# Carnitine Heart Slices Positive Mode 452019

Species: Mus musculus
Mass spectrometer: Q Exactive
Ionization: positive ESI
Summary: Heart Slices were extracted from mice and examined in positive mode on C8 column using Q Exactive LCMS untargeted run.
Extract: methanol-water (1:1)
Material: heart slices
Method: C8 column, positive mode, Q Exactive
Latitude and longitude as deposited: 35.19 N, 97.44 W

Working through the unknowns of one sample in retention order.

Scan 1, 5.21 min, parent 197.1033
55.0550 (int. 0.33) [C4H7+],
56.0502 (int. 0.22) [C3H6N+],
67.0548 (int. 0.37) [C5H7+],
69.0705 (int. 0.44) [C5H9+],
70.0658 (int. 0.22) [C4H8N+],
79.0547 (int. 0.30) [C6H7+],
81.0704 (int. 0.54) [C6H9+],
83.0497 (int. 0.26) [C5H7O+],
91.0546 (int. 0.94),
93.0702 (int. 0.37),
95.0607 (int. 0.21) [C5H7N2+],
95.0859 (int. 0.46),
110.0717 (int. 0.31) [C5H8N3+],
113.0824 (int. 1.00) [C4H9N4+],
137.0824 (int. 0.62) [C6H9N4+],
155.0927 (int. 0.67) [C6H11N4O+],
179.0928 (int. 0.55) [C8H11N4O+],
197.1036 (int. 0.29) [C8H13N4O2+ (precursor)]
Ion C8H13N4O2+, likely [M+H]+ of C8H12N4O2; structure open. A better scan would help confirm this.

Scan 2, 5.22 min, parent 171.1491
55.0550 (int. 0.32) [C4H7+],
56.0502 (int. 0.23) [C3H6N+],
59.0611 (int. 0.34) [C2H7N2+],
67.0550 (int. 0.16) [C5H7+],
69.0705 (int. 0.25) [C5H9+],
72.0450 (int. 0.97) [C3H6NO+],
83.0609 (int. 0.21) [C4H7N2+],
83.0860 (int. 0.36) [C6H11+],
84.0449 (int. 0.23) [C4H6NO+],
89.0714 (int. 0.82) [C3H9N2O+],
92.0499 (int. 0.35) [C6H6N+],
93.0578 (int. 0.47) [C6H7N+•],
95.0859 (int. 0.18) [C7H11+],
98.0717 (int. 0.32),
111.0919 (int. 0.15) [C6H11N2+],
124.0870 (int. 0.49),
132.0557 (int. 0.16),
171.1491 (int. 1.00) [C9H19N2O+ (precursor)]
Ion C9H19N2O+, likely [M+H]+ of C9H18N2O; structure open.

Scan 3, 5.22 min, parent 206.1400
56.0502 (int. 0.54) [C3H6N+],
67.0549 (int. 0.44) [C5H7+],
79.0548 (int. 0.50) [C6H7+],
81.0452 (int. 0.42) [C4H5N2+],
81.0705 (int. 0.52) [C6H9+],
83.0609 (int. 0.53) [C4H7N2+],
91.0546 (int. 0.51) [C7H7+],
93.0703 (int. 0.44) [C7H9+],
95.0608 (int. 0.66) [C5H7N2+],
97.0763 (int. 0.46) [C5H9N2+],
122.0716 (int. 0.70) [C6H8N3+],
124.0870 (int. 0.64) [C6H10N3+],
137.0821 (int. 1.00) [C6H9N4+],
148.0869 (int. 0.62) [C8H10N3+],
163.0974 (int. 0.77) [C8H11N4+],
164.0923 (int. 0.66),
165.1133 (int. 0.90) [C8H13N4+],
206.1396 (int. 0.78) [C10H16N5+ (precursor)]
Ion formula C10H16N5+; adduct and structure open. A better scan would help confirm this.

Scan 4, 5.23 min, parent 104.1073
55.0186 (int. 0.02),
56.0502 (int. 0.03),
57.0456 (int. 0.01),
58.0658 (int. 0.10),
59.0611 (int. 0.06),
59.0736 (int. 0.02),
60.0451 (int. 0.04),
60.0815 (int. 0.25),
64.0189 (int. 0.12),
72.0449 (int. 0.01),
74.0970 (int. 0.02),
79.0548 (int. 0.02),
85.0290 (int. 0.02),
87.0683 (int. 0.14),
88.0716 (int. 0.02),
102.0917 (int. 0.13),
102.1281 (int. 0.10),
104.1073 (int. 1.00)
Ion formula probably C5H14NO+. Possibly formed in the source.

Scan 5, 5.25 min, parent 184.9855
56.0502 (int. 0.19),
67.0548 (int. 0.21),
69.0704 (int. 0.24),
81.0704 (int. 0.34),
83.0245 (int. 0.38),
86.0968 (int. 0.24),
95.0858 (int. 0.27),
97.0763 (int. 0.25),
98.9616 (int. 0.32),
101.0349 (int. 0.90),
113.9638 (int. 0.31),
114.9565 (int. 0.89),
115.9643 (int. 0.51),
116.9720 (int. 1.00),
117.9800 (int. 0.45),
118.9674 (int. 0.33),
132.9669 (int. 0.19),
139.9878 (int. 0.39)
Likely inorganic or metal-containing ion. A better scan would help confirm this.

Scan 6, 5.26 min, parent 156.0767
55.0550 (int. 0.53) [C4H7+],
67.0548 (int. 0.79) [C5H7+],
69.0453 (int. 0.91) [C3H5N2+],
69.0705 (int. 0.61) [C5H9+],
70.0657 (int. 0.59) [C4H8N+],
72.0450 (int. 0.61) [C3H6NO+],
95.0859 (int. 0.67),
97.0652 (int. 0.51),
97.0762 (int. 0.43) [C5H9N2+],
98.0478 (int. 1.00),
109.1013 (int. 0.44),
110.0715 (int. 0.95) [C5H8N3+],
111.0919 (int. 0.48),
112.0874 (int. 0.74) [C5H10N3+],
114.0664 (int. 0.44) [C4H8N3O+],
114.1027 (int. 0.68),
139.0741 (int. 0.78) [C6H9N3O+•],
154.0975 (int. 0.51)
Ion C6H10N3O2+, likely [M+H]+ of C6H9N3O2; structure open.

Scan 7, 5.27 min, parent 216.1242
56.0502 (int. 0.27) [C3H6N+],
81.0452 (int. 0.49) [C4H5N2+],
95.0607 (int. 0.31) [C5H7N2+],
95.0860 (int. 0.26) [C7H11+],
97.0764 (int. 0.26) [C5H9N2+],
107.0607 (int. 0.35) [C6H7N2+],
110.0716 (int. 0.30) [C5H8N3+],
122.0715 (int. 0.30) [C6H8N3+],
134.0712 (int. 0.80) [C7H8N3+],
135.0665 (int. 0.53) [C6H7N4+],
136.0867 (int. 0.29) [C7H10N3+],
148.0868 (int. 0.32) [C8H10N3+],
149.0822 (int. 0.34) [C7H9N4+],
173.0819 (int. 0.40) [C9H9N4+],
174.0773 (int. 0.33) [C8H8N5+],
175.0978 (int. 0.75) [C9H11N4+],
176.0926 (int. 0.41) [C8H10N5+],
216.1244 (int. 1.00) [C11H14N5+ (precursor)]
Ion formula C11H14N5+; adduct and structure open. A better scan would help confirm this.

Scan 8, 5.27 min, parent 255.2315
55.0550 (int. 0.78) [C4H7+],
57.0706 (int. 1.00) [C4H9+],
67.0548 (int. 0.73) [C5H7+],
69.0705 (int. 1.00) [C5H9+],
71.0861 (int. 0.50) [C5H11+],
79.0547 (int. 0.40) [C6H7+],
81.0704 (int. 0.79) [C6H9+],
83.0860 (int. 0.71) [C6H11+],
88.0762 (int. 0.33),
93.0703 (int. 0.45) [C7H9+],
95.0858 (int. 0.83) [C7H11+],
97.0653 (int. 0.36) [C6H9O+],
97.1017 (int. 0.44) [C7H13+],
107.0856 (int. 0.30) [C8H11+],
109.1014 (int. 0.37) [C8H13+],
121.1016 (int. 0.32) [C9H13+],
135.1169 (int. 0.28) [C10H15+],
214.1089 (int. 0.29)
Ion C16H31O2+, likely [M+H]+ of C16H30O2; structure open.
